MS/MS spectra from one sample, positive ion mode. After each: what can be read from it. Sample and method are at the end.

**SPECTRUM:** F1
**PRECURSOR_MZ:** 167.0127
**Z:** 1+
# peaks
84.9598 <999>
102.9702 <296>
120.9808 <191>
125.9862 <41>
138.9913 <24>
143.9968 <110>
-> Reads as inorganic or metal-containing ion. RT 7.7 min.

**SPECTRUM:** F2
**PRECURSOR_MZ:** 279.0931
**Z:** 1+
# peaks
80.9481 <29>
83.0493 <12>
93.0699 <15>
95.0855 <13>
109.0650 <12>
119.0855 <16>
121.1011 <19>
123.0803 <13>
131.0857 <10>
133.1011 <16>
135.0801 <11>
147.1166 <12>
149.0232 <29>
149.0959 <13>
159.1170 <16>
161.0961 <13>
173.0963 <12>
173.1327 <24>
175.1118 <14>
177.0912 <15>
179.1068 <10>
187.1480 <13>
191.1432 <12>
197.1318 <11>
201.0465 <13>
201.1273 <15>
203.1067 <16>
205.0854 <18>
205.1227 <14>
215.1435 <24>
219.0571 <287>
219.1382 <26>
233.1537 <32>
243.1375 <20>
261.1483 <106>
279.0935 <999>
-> Composition C18H16OP+; not identified further. RT 7.7 min.

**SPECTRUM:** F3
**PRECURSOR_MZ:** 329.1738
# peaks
81.0700 <29> <C6H9+>
93.0697 <22> <C7H9+>
107.0855 <24> <C8H11+>
119.0858 <25> <C9H11+>
135.0806 <26> <C9H11O+ (C11H14O3 lost)>
137.0968 <24> <C9H13O+ (C11H12O3 lost)>
145.1016 <21> <C11H13+ (C9H12O4 lost)>
157.1017 <49> <C12H13+ (C8H12O4 lost)>
159.0803 <22> <C11H11O+ (C9H14O3 lost)>
159.1168 <26> <C12H15+ (C8H10O4 lost)>
169.1012 <22> <C13H13+ (C7H12O4 lost)>
171.1169 <29> <C13H15+ (C7H10O4 lost)>
173.1330 <23> <C13H17+ (C7H8O4 lost)>
175.1122 <23> <C12H15O+ (C8H10O3 lost)>
183.1169 <32> <C14H15+ (C6H10O4 lost)>
185.0965 <25> <C13H13O+ (C7H12O3 lost)>
185.1323 <28> <C14H17+ (C6H8O4 lost)>
187.1116 <25> <C13H15O+ (C7H10O3 lost)>
195.1161 <25> <C15H15+ (C5H10O4 lost)>
199.1114 <35> <C14H15O+ (C6H10O3 lost)>
201.1281 <24> <C14H17O+ (C6H8O3 lost)>
209.1324 <32> <C16H17+ (C4H8O4 lost)>
213.1282 <23> <C15H17O+ (C5H8O3 lost)>
223.1485 <29> <C17H19+ (C3H6O4 lost)>
225.1274 <25> <C16H17O+ (C4H8O3 lost)>
237.1642 <30> <C18H21+ (C2H4O4 lost)>
251.1429 <29> <C18H19O+ (C2H6O3 lost)>
265.1594 <49> <C19H21O+ (CH2O2 + H2O lost)>
269.1545 <43> <C18H21O2+ (C2H4O2 lost)>
283.1693 <83> <C19H23O2+ (CH2O2 lost)>
288.1610 <24>
293.1545 <32> <C20H21O2+ (2 H2O lost)>
311.1282 <25>
311.1646 <142> <C20H23O3+ (H2O lost)>
311.2012 <32>
329.1733 <999> <C20H25O4+ precursor>
-> Composition C20H25O4+; not identified further. This scan alone may not settle the call. RT 7.7 min.
Chance of each structure for C20H24O4 [M+H]+: 0.30 Crocetin, CC(C=CC=C(C)C(=O)O)=CC=CC=C(C)C=CC=C(C)C(=O)O | 0.70 none of these

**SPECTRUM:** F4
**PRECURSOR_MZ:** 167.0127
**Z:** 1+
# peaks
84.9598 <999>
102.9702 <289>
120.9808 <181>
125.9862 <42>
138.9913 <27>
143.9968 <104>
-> Reads as inorganic or metal-containing ion. RT 7.8 min.

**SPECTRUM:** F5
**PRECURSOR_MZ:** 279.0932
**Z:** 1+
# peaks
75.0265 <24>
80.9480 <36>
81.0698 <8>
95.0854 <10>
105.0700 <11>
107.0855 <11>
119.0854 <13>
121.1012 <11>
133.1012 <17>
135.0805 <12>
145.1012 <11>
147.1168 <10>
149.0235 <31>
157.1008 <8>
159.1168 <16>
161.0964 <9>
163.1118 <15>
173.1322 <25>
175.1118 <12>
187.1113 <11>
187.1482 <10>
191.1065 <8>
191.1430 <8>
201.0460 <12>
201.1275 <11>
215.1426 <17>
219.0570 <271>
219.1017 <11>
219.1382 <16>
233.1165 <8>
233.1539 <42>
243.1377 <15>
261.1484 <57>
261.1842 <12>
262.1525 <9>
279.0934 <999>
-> Composition C18H16OP+; not identified further. RT 7.8 min.

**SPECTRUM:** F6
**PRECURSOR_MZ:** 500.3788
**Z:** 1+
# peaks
87.0441 <213> <C4H7O2+>
89.0598 <175> <C4H9O2+>
95.0495 <22>
97.0651 <23>
99.0805 <72> <C6H11O+>
101.0962 <56> <C6H13O+>
115.0751 <130> <C6H11O2+>
117.0910 <999> <C6H13O2+>
147.1013 <86> <C7H15O3+>
175.1328 <514> <C9H19O3+>
205.1445 <23>
207.2315 <21>
233.1755 <143> <C12H25O4+>
251.1858 <31>
291.2162 <55>
309.2285 <37>
447.3473 <42>
463.4408 <23>
483.3528 <89> <C24H51O9+ (NH3 lost)>
-> [M+NH4]+ of C24H50O9, probably PPG (8), CC(O)COC(C)COC(C)COC(C)COC(C)COC(C)COC(C)COC(C)CO. Class: Organooxygen compounds. RT 7.9 min.
Chance of each structure for C24H50O9 [M+NH4]+: 0.76 PPG (8), CC(O)COC(C)COC(C)COC(C)COC(C)COC(C)COC(C)COC(C)CO | 0.05 OCCCOCCCOCCCOCCCOCCCOCCCOCCCOCCCO | 0.04 CC(O)COC(C)COC(C)COC(C)COCC(C)OCC(C)OCC(C)OCC(C)O | 0.15 none of these

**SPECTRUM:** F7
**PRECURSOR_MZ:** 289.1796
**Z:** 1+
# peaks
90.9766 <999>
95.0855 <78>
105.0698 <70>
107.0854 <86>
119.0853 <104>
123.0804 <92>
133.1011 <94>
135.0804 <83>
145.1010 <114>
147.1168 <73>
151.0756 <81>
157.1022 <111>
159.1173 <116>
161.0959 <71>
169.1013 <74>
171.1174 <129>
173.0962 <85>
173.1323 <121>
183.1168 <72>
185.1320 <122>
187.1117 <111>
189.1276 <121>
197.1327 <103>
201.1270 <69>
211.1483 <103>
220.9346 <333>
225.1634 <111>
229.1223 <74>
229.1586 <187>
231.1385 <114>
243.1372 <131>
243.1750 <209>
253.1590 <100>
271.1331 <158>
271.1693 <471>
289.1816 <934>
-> Mass differences fit H2O to 271.1693, CH2O2 to 243.1750, C2H6O to 243.1372, C2H4O2 to 229.1586. Small ions: 173.1323 C13H17+, 171.1174 C13H15+, 169.1013 C13H13+, 159.1173 C12H15+, 151.0756 C9H11O2+, 147.1168 C11H15+, 145.1010 C11H13+, 135.0804 C9H11O+, 133.1011 C10H13+, 123.0804 C8H11O+, 119.0853 C9H11+, 107.0854 C8H11+, 105.0698 C8H9+, 95.0855 C7H11+. No confident formula. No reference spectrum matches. RT 7.9 min.

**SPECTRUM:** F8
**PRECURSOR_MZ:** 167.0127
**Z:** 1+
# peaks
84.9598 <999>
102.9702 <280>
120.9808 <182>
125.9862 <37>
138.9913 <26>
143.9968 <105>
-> Reads as inorganic or metal-containing ion. RT 7.9 min.

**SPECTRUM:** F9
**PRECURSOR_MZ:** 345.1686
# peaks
107.0856 <42> <C8H11+>
119.0857 <59> <C9H11+>
123.0805 <40> <C8H11O+>
131.0854 <45> <C10H11+>
133.1012 <41> <C10H13+>
159.1167 <48> <C12H15+ (C8H10O5 lost)>
161.0962 <33> <C11H13O+ (C9H12O4 lost)>
169.1015 <40> <C13H13+ (C7H12O5 lost)>
171.1169 <57> <C13H15+ (C7H10O5 lost)>
173.0962 <34> <C12H13O+ (C8H12O4 lost)>
175.1119 <40> <C12H15O+ (C8H10O4 lost)>
183.1167 <35> <C14H15+ (C6H10O5 lost)>
185.1324 <34> <C14H17+ (C6H8O5 lost)>
187.1115 <34> <C13H15O+ (C7H10O4 lost)>
195.1169 <33> <C15H15+ (C5H10O5 lost)>
197.1332 <53> <C15H17+ (C5H8O5 lost)>
199.1490 <32> <C15H19+ (C5H6O5 lost)>
211.1480 <57> <C16H19+ (C4H6O5 lost)>
225.1277 <53> <C16H17O+ (C4H8O4 lost)>
239.1433 <59> <C17H19O+ (C3H6O4 lost)>
253.1584 <33> <C18H21O+ (C2H4O4 lost)>
257.1539 <36> <C17H21O2+ (C3H4O3 lost)>
267.1384 <48> <C18H19O2+ (C2H6O3 lost)>
281.1540 <87> <C19H21O2+ (CH2O2 + H2O lost)>
281.1901 <45>
285.1483 <43> <C18H21O3+ (C2H4O2 lost)>
285.1858 <54>
299.1650 <96> <C19H23O3+ (CH2O2 lost)>
299.2004 <34>
304.1606 <35>
304.1900 <59>
309.1485 <40> <C20H21O3+ (2 H2O lost)>
309.1844 <65>
327.1586 <119> <C20H23O4+ (H2O lost)>
327.1972 <124>
345.1678 <999> <C20H25O5+ precursor>
-> Composition C20H25O5+; not identified further. RT 8.0 min.

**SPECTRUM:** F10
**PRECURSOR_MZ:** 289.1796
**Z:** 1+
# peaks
90.9767 <999>
95.0854 <95> <C7H11+ (C11H14O3 lost)>
105.0699 <82> <C8H9+ (C10H16O3 lost)>
107.0854 <86> <C8H11+ (C10H14O3 lost)>
119.0857 <107> <C9H11+ (C9H14O3 lost)>
121.1012 <76> <C9H13+ (C9H12O3 lost)>
133.1012 <83> <C10H13+ (C8H12O3 lost)>
135.0806 <79> <C9H11O+ (C9H14O2 lost)>
145.1014 <144> <C11H13+ (C7H12O3 lost)>
147.1169 <85> <C11H15+ (C7H10O3 lost)>
157.1020 <77> <C12H13+ (C6H12O3 lost)>
159.1173 <149> <C12H15+ (C6H10O3 lost)>
171.1168 <131> <C13H15+ (C5H10O3 lost)>
173.0967 <107> <C12H13O+ (C6H12O2 lost)>
173.1325 <119> <C13H17+ (C5H8O3 lost)>
175.1116 <70> <C12H15O+ (C6H10O2 lost)>
185.1328 <84> <C14H17+ (C4H8O3 lost)>
187.1119 <161> <C13H15O+ (C5H10O2 lost)>
187.1482 <77> <C14H19+ (C4H6O3 lost)>
197.1322 <72> <C15H17+ (C3H8O3 lost)>
201.1276 <106> <C14H17O+ (C4H8O2 lost)>
201.1641 <74> <C15H21+ (C3H4O3 lost)>
211.1117 <70> <C15H15O+ (C3H10O2 lost)>
211.1486 <77> <C16H19+ (C2H6O3 lost)>
213.1275 <81> <C15H17O+ (C3H8O2 lost)>
220.9347 <333>
225.1642 <76> <C17H21+ (CH2O2 + H2O lost)>
229.1230 <108> <C15H17O2+ (C3H8O lost)>
229.1591 <188> <C16H21O+ (C2H4O2 lost)>
243.1376 <131> <C16H19O2+ (C2H6O lost)>
243.1751 <231> <C17H23O+ (CH2O2 lost)>
247.1696 <74> <C16H23O2+ (C2H2O lost)>
253.1590 <79> <C18H21O+ (2 H2O lost)>
271.1330 <105>
271.1691 <453> <C18H23O2+ (H2O lost)>
289.1804 <817> <C18H25O3+ precursor>
-> Composition C18H25O3+; not identified further. RT 8.0 min.
Chance of each structure for C18H24O3 [M+H]+: 0.05 CC(=O)C=CC=C(C)C=CC1=C(C)C(=O)C(O)CC1(C)C | 0.04 CC1CCC2C3=C1C(=O)OC3C1(C)CC(=O)CC1CC2C | 0.03 CC12OC34CCCCC3C(CC1C1=CCCO1)C2C(=O)C4 | 0.88 none of these

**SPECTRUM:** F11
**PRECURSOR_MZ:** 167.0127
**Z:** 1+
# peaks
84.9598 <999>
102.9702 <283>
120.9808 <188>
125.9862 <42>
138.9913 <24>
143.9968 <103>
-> Reads as inorganic or metal-containing ion. RT 8.0 min.

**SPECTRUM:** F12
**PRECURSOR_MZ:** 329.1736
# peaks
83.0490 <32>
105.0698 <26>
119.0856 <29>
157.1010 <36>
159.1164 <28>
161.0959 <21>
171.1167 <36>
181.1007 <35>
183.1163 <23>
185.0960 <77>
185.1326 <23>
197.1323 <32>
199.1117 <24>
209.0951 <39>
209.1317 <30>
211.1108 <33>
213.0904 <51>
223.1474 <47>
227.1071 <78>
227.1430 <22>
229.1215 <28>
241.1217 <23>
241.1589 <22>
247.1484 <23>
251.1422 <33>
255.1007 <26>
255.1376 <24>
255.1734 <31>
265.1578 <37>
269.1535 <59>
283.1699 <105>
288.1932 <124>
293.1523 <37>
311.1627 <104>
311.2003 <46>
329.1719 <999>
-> Mass differences fit H2O to 311.1627, 2 H2O to 293.1523, C2H4O2 to 269.1535, CH2O2 + H2O to 265.1578. Small ions: 171.1167 C13H15+, 159.1164 C12H15+, 157.1010 C12H13+, 119.0856 C9H11+, 105.0698 C8H9+, 83.0490 C5H7O+. No confident formula. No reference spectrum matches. RT 8.0 min.

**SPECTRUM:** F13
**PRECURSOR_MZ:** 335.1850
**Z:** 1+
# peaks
85.0650 <271> <C5H9O+>
107.0857 <236> <C8H11+>
109.0647 <201> <C7H9O+>
109.1013 <208> <C8H13+>
119.0852 <251> <C9H11+>
121.1013 <241> <C9H13+>
123.0803 <217> <C8H11O+>
133.1011 <193> <C10H13+>
145.1012 <197> <C11H13+ (C8H14O5 lost)>
147.1169 <214> <C11H15+ (C8H12O5 lost)>
159.1173 <247> <C12H15+ (C7H12O5 lost)>
171.1172 <232> <C13H15+ (C6H12O5 lost)>
173.1328 <223> <C13H17+ (C6H10O5 lost)>
175.1117 <179> <C12H15O+ (C7H12O4 lost)>
175.1483 <161> <C13H19+ (C6H8O5 lost)>
177.0909 <163> <C11H13O2+ (C8H14O3 lost)>
183.1164 <159> <C14H15+ (C5H12O5 lost)>
187.1120 <213> <C13H15O+ (C6H12O4 lost)>
187.1483 <193> <C14H19+ (C5H8O5 lost)>
189.1273 <181> <C13H17O+ (C6H10O4 lost)>
201.1272 <174> <C14H17O+ (C5H10O4 lost)>
211.1485 <181> <C16H19+ (C3H8O5 lost)>
215.1431 <179> <C15H19O+ (C4H8O4 lost)>
217.1223 <220> <C14H17O2+ (C5H10O3 lost)>
229.1582 <195> <C16H21O+ (C3H6O4 lost)>
257.1535 <286> <C17H21O2+ (C2H6O3 lost)>
271.1693 <262> <C18H23O2+ (CH2O2 + H2O lost)>
271.2060 <197>
273.2210 <225>
289.1803 <287> <C18H25O3+ (CH2O2 lost)>
299.1643 <318> <C19H23O3+ (2 H2O lost)>
299.2005 <213>
317.1747 <557> <C19H25O4+ (H2O lost)>
317.2113 <837>
318.1779 <440>
335.1840 <999> <C19H27O5+ precursor>
-> Ion formula probably C19H27O5+. RT 8.0 min.

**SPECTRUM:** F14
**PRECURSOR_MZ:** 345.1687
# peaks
81.0700 <40> <C6H9+>
105.0700 <50> <C8H9+>
109.0651 <43> <C7H9O+>
123.0806 <40> <C8H11O+>
133.1009 <40> <C10H13+>
135.0800 <38> <C9H11O+>
145.1014 <45> <C11H13+>
147.1167 <36> <C11H15+ (C9H10O5 lost)>
157.1015 <54> <C12H13+ (C8H12O5 lost)>
159.1169 <37> <C12H15+ (C8H10O5 lost)>
169.1017 <34> <C13H13+ (C7H12O5 lost)>
171.1172 <46> <C13H15+ (C7H10O5 lost)>
175.1119 <36> <C12H15O+ (C8H10O4 lost)>
183.1171 <53> <C14H15+ (C6H10O5 lost)>
185.1331 <37> <C14H17+ (C6H8O5 lost)>
187.1120 <42> <C13H15O+ (C7H10O4 lost)>
195.1169 <40> <C15H15+ (C5H10O5 lost)>
197.1326 <42> <C15H17+ (C5H8O5 lost)>
203.1069 <37> <C13H15O2+ (C7H10O3 lost)>
225.1277 <37> <C16H17O+ (C4H8O4 lost)>
239.1427 <47> <C17H19O+ (C3H6O4 lost)>
239.1797 <35> <C18H23+ (C2H2O5 lost)>
257.1540 <51> <C17H21O2+ (C3H4O3 lost)>
267.1385 <40> <C18H19O2+ (C2H6O3 lost)>
271.1692 <37> <C18H23O2+ (C2H2O3 lost)>
281.1539 <60> <C19H21O2+ (CH2O2 + H2O lost)>
283.1702 <35>
285.1483 <45> <C18H21O3+ (C2H4O2 lost)>
299.1639 <75> <C19H23O3+ (CH2O2 lost)>
299.1991 <40>
304.1600 <38>
309.1467 <44>
309.1814 <35>
327.1591 <162> <C20H23O4+ (H2O lost)>
327.1961 <104>
345.1679 <999> <C20H25O5+ precursor>
-> Ion formula probably C20H25O5+. RT 8.1 min.

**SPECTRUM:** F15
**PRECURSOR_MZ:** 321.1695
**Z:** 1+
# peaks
93.0700 <138> <C7H9+>
95.0854 <192> <C7H11+>
107.0857 <214> <C8H11+>
109.0649 <148> <C7H9O+>
109.1013 <156> <C8H13+>
119.0855 <240> <C9H11+>
121.1010 <208> <C9H13+>
123.0802 <210> <C8H11O+ (C10H14O4 lost)>
133.1012 <213> <C10H13+ (C8H12O5 lost)>
135.0803 <139> <C9H11O+ (C9H14O4 lost)>
145.1012 <205> <C11H13+ (C7H12O5 lost)>
147.1166 <143> <C11H15+ (C7H10O5 lost)>
149.0959 <143> <C10H13O+ (C8H12O4 lost)>
157.1015 <168> <C12H13+ (C6H12O5 lost)>
159.1170 <386> <C12H15+ (C6H10O5 lost)>
171.1167 <194> <C13H15+ (C5H10O5 lost)>
173.0961 <136> <C12H13O+ (C6H12O4 lost)>
173.1321 <246> <C13H17+ (C5H8O5 lost)>
175.1118 <185> <C12H15O+ (C6H10O4 lost)>
187.1119 <174> <C13H15O+ (C5H10O4 lost)>
197.1319 <179> <C15H17+ (C3H8O5 lost)>
201.1277 <199> <C14H17O+ (C4H8O4 lost)>
215.1433 <230> <C15H19O+ (C3H6O4 lost)>
219.1386 <137> <C14H19O2+ (C4H6O3 lost)>
243.1379 <233> <C16H19O2+ (C2H6O3 lost)>
257.1533 <294> <C17H21O2+ (CH2O2 + H2O lost)>
258.1567 <310>
261.1480 <339> <C16H21O3+ (C2H4O2 lost)>
261.1850 <138>
275.1639 <259> <C17H23O3+ (CH2O2 lost)>
285.1484 <198> <C18H21O3+ (2 H2O lost)>
285.1846 <326>
303.1590 <448> <C18H23O4+ (H2O lost)>
303.1957 <467>
304.1625 <232>
321.1688 <999> <C18H25O5+ precursor>
-> Ion C18H25O5+, likely [M+H]+ of C18H24O5; structure open. RT 8.1 min.

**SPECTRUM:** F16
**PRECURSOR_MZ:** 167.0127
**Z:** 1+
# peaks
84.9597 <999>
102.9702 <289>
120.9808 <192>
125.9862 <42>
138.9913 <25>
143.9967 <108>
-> Reads as inorganic or metal-containing ion. RT 8.1 min.

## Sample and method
Source given for the study: environmental samples
Instrument: Q Exactive
Extract: solid phase extraction (PPL), methanol
Method: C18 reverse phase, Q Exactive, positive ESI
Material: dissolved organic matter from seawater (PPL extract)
Project: Lab ETNP 2017 and 2018
Tags: DOM, marine metabolomes
